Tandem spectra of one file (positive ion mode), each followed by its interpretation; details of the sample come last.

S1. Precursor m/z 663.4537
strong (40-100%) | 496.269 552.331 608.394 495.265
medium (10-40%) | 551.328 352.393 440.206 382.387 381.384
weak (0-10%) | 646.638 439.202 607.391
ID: The ion is C42H64O4P+. Eluted at 33.7 min.

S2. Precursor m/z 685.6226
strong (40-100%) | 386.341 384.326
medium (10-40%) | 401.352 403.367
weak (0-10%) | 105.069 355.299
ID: Best ion formula, uncertain: C44H81N2O3+. Confidence 0.67. Eluted at 33.7 min.
Candidates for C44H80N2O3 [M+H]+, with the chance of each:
- 0.15 CCCCCCCCCCCCCCCCCC(=O)NCc1cccc(CNC(=O)CCCCCCCCCCC(O)CCCCCC)c1
- 0.04 CCCCCCCCCCCCCCCCCC(=O)NCc1ccc(CNC(=O)CCCCCCCCCCC(O)CCCCCC)cc1 (in silico)
- 0.81 other
Fragment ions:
- 403.367 = C26H47N2O+
- 401.352 = C26H45N2O+
- 386.341 = C26H44NO+
- 384.326 = C26H42NO+
- 355.299 = C25H39O+
- 105.069 = C8H9+

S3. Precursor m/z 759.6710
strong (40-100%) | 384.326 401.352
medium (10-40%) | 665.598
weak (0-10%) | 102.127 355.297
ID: By mass alone: 102.127 C6H16N+. Ranked ion formulas (unconfirmed): C44H92N2O5P+, score 0.27. Eluted at 33.6 min.

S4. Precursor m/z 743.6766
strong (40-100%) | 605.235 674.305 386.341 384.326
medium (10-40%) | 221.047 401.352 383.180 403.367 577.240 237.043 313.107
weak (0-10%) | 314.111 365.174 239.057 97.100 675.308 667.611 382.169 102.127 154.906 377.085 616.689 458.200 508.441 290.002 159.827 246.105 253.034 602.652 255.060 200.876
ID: By mass alone: 102.127 C6H16N+, 97.100 C7H13+. Eluted at 33.8 min.

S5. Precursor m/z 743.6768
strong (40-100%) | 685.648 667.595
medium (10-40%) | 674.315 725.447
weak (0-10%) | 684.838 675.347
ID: Best ion formula, uncertain: C49H88N2NaO+. A better scan would help confirm this. Eluted at 33.6 min.

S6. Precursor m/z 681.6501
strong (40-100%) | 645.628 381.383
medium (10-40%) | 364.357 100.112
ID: [M+H]+ of C42H84N2O4; a weak lead is CCCCCCC(O)CCCCCCCCCCC(=O)NCCCCCCNC(=O)CCCCCCCCCCC(O)CCCCCC or something close to it. Class: Fatty Acyls. Confidence 0.58. Eluted at 33.8 min.
Candidates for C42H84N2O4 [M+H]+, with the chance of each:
- 0.58 CCCCCCC(O)CCCCCCCCCCC(=O)NCCCCCCNC(=O)CCCCCCCCCCC(O)CCCCCC
- 0.42 other
Fragment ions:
- 645.628 = C42H81N2O2+ (loss of 2 H2O)
- 381.383 = C24H49N2O+
- 364.357 = C24H46NO+
- 100.112 = C6H14N+

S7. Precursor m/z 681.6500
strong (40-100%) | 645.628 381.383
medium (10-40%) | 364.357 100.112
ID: [M+H]+ of C42H84N2O4; a weak lead is CCCCCCC(O)CCCCCCCCCCC(=O)NCCCCCCNC(=O)CCCCCCCCCCC(O)CCCCCC or something close to it. Class: Fatty Acyls. Confidence 0.58. Eluted at 33.5 min.
Candidates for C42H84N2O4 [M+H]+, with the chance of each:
- 0.58 CCCCCCC(O)CCCCCCCCCCC(=O)NCCCCCCNC(=O)CCCCCCCCCCC(O)CCCCCC
- 0.42 other
Fragment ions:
- 645.628 = C42H81N2O2+ (loss of 2 H2O)
- 381.383 = C24H49N2O+
- 364.357 = C24H46NO+
- 100.112 = C6H14N+

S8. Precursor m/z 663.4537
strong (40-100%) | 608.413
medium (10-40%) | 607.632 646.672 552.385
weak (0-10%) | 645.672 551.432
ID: [M+H]+ of C42H63O4P, probably Tris(2,4-di-tert-butylphenyl)phosphate, CC(C)(C)c1ccc(OP(=O)(Oc2ccc(C(C)(C)C)cc2C(C)(C)C)Oc2ccc(C(C)(C)C)cc2C(C)(C)C)c(C(C)(C)C)c1. Class: Organic phosphoric acids and derivatives. A better scan would help confirm this. Confidence 0.77. Eluted at 33.7 min.
Candidates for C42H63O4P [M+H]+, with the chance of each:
- 0.77 Tris(2,4-di-tert-butylphenyl)phosphate, CC(C)(C)c1ccc(OP(=O)(Oc2ccc(C(C)(C)C)cc2C(C)(C)C)Oc2ccc(C(C)(C)C)cc2C(C)(C)C)c(C(C)(C)C)c1
- 0.23 other

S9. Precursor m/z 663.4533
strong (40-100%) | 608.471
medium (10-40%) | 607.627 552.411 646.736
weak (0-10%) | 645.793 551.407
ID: The ion is C42H64O4P+. A better scan would help confirm this. Some main peaks are unassigned, so the spectrum may be mixed. Eluted at 33.5 min.

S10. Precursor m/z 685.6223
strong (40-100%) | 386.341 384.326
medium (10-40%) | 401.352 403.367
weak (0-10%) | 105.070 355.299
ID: Best ion formula, uncertain: C44H81N2O3+. Confidence 0.67. Eluted at 33.5 min.
Candidates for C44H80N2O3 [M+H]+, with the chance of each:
- 0.15 CCCCCCCCCCCCCCCCCC(=O)NCc1cccc(CNC(=O)CCCCCCCCCCC(O)CCCCCC)c1
- 0.04 CCCCCCCCCCCCCCCCCC(=O)NCc1ccc(CNC(=O)CCCCCCCCCCC(O)CCCCCC)cc1 (in silico)
- 0.81 other
Fragment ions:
- 403.367 = C26H47N2O+
- 401.352 = C26H45N2O+
- 386.341 = C26H44NO+
- 384.326 = C26H42NO+
- 355.299 = C25H39O+
- 105.070 = C8H9+

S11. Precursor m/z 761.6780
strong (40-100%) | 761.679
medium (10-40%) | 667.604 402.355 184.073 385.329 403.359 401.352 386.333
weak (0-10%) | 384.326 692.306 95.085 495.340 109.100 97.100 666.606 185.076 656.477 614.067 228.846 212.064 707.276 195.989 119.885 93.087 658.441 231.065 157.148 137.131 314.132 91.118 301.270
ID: By mass alone: 109.100 C8H13+, 97.100 C7H13+, 95.085 C7H11+. Eluted at 33.6 min.

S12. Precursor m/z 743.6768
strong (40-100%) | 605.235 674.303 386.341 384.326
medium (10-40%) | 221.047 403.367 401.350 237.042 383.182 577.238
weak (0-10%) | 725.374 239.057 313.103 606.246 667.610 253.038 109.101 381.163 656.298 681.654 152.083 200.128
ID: Best ion formula, uncertain: C49H88N2NaO+. A better scan would help confirm this. Eluted at 33.6 min.

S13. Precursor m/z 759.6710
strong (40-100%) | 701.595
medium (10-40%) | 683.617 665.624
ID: Ranked ion formulas (unconfirmed): C44H92N2O5P+, score 0.08. Eluted at 33.6 min.

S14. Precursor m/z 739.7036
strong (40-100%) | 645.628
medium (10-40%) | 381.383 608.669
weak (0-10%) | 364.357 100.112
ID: Ranked ion formulas (unconfirmed): C49H91N2O2+, score 0.75. Under C49H91N2O2+: peaks explained: 645.628 C42H81N2O2+, 608.669 C41H86NO+, 381.383 C24H49N2O+, 364.357 C24H46NO+, 100.112 C6H14N+. Eluted at 33.6 min.

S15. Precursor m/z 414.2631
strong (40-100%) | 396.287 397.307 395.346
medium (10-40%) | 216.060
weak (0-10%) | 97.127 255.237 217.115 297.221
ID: The ion is C25H36NO4+. A better scan would help confirm this. Some main peaks are unassigned, so the spectrum may be mixed. Eluted at 33.7 min.

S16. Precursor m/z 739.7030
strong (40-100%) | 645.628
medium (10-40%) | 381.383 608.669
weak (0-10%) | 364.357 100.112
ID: Ranked ion formulas (unconfirmed): C49H91N2O2+, score 0.56. Under C49H91N2O2+: main product ions: 645.628 C42H81N2O2+, 608.669 C41H86NO+, 381.383 C24H49N2O+, 364.357 C24H46NO+, 100.112 C6H14N+. Eluted at 33.8 min.

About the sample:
Source given for the study: soil microbial community
Instrument: LTQ Orbitrap Velos Pro
Sample: treatment: rewetting with water to 19% gravimetric water; time: 10 min after wet-up; method: LC-MS/MS positive mode, reversed-phase lipidomics; material: arid grassland soil
Dataset: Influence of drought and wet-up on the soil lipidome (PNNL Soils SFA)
Tags: soil lipidomics, drought, wet-up
MassIVE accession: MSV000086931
